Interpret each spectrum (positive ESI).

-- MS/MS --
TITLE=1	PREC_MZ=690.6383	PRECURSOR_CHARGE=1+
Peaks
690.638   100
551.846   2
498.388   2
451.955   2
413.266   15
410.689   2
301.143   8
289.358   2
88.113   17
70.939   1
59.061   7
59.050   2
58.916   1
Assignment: By mass alone: 88.113 C5H14N+, 59.061 C2H7N2+, 59.050 C3H7O+. RT = 11.6 min

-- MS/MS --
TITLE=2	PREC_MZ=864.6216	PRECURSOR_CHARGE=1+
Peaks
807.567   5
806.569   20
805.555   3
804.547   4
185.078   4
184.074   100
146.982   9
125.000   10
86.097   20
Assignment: By mass alone: 86.097 C5H12N+. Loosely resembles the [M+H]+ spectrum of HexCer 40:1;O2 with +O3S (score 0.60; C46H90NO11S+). RT = 6.5 min

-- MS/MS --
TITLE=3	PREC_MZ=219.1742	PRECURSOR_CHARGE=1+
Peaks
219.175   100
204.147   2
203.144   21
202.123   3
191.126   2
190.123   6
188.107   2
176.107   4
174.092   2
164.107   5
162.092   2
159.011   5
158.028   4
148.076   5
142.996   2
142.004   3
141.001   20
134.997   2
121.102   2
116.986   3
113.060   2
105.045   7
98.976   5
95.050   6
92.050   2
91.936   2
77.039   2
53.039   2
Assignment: Tentative composition C15H23O+. RT = 10.4 min

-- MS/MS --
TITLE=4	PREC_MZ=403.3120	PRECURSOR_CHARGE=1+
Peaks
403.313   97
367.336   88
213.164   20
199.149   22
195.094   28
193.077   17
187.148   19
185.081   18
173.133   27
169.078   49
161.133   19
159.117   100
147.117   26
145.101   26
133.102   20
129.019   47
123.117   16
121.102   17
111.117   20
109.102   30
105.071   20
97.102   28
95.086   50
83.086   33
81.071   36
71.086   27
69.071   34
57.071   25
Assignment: Precursor loses HCl to 367.336. By mass alone: 173.133 C13H17+, 161.133 C12H17+, 159.117 C12H15+, 147.117 C11H15+, 145.101 C11H13+, 133.102 C10H13+, 123.117 C9H15+, 121.102 C9H13+, 111.117 C8H15+, 109.102 C8H13+, 105.071 C8H9+, 97.102 C7H13+, 95.086 C7H11+, 83.086 C6H11+, 81.071 C6H9+, 71.086 C5H11+, 69.071 C5H9+, 57.071 C4H9+. Formula candidates: C27H44Cl+ 0.09. RT = 6.7 min

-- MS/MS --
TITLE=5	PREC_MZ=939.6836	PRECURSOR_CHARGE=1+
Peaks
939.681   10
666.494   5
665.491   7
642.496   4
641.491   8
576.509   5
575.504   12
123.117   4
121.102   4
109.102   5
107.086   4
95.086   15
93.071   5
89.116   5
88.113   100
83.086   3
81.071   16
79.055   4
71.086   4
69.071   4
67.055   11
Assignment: The ion is C59H96KO6+. This ion alone may not settle the call. Some main peaks are unassigned, so the spectrum may be mixed. RT = 12.3 min

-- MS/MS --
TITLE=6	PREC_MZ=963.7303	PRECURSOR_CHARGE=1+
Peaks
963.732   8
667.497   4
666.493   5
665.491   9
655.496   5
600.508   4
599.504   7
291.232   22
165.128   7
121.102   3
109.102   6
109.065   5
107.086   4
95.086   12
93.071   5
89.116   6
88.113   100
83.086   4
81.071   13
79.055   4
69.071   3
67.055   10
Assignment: By mass alone: 109.102 C8H13+, 95.086 C7H11+, 93.071 C7H9+, 88.113 C5H14N+, 81.071 C6H9+, 67.055 C5H7+. RT = 12.1 min

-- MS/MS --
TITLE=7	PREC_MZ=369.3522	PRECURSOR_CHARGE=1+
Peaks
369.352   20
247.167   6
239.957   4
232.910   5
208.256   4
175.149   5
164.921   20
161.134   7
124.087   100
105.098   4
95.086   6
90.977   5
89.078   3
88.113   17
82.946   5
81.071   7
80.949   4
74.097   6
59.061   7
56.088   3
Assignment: The ion is C27H45+. A better scan would help confirm this. Some main peaks are unassigned, so the spectrum may be mixed. RT = 16.8 min

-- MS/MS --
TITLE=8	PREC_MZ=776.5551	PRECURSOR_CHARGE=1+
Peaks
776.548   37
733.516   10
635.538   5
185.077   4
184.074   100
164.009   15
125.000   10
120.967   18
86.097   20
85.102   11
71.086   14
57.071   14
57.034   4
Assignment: Tentative composition C45H79NO7P+. A better scan would help confirm this. RT = 10.4 min.
Peak formulas, by exact mass: 57.034 = C3H5O+; 57.071 = C4H9+; 71.086 = C5H11+; 85.102 = C6H13+; 86.097 = C5H12N+; 125.000 = C2H6O4P+; 184.074 = C5H15NO4P+

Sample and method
Species: Homo sapiens
Preparation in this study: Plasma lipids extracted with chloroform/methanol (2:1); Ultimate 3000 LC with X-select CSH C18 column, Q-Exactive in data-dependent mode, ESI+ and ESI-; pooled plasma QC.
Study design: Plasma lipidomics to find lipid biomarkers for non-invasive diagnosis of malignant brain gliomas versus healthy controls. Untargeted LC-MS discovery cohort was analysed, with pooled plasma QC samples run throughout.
Extract: chloroform/methanol (2:1)
Material: plasma
Study: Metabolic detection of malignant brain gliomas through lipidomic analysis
